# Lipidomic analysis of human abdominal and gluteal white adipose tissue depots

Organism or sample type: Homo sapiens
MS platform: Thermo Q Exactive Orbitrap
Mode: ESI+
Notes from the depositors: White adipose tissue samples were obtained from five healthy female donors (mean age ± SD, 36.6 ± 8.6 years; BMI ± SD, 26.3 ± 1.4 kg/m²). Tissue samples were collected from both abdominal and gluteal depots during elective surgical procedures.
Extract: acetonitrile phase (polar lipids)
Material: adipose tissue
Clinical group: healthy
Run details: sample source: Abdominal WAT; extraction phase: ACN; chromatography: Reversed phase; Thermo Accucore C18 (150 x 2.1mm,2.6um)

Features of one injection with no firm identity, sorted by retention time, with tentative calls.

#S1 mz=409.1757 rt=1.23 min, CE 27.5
(80.9486, 1)
(86.0607, 2) C4H8NO+
(248.1649, 1) C15H22NO2+ (C6H4NNaO3 lost)
(308.1863, 1)
(409.1760, 100) precursor
ID: Ion formula probably C21H26N2NaO5+. This ion alone may not settle the call. Confidence 0.71.

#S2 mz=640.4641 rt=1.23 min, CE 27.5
(83.0862, 14) C6H11+
(89.0604, 53) C4H9O2+
(93.0706, 9) C7H9+
(95.0861, 9) C7H11+
(107.0861, 18) C8H11+
(121.1016, 20) C9H13+
(133.0863, 56) C6H13O3+
(135.1172, 100) C10H15+
(149.1175, 11) C7H17O3+
(149.1328, 12) C11H17+
(177.1124, 15) C8H17O4+
(191.1798, 23) C14H23+
(195.1232, 9) C8H19O5+
(239.1492, 10) C10H23O6+
ID: Ion formula probably C32H66NO11+. The call may need more than this one scan. Confidence 0.79.

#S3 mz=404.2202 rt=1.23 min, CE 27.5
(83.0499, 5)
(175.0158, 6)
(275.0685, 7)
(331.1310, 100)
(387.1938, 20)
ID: Likely metal adduct ion. Confidence 0.57.
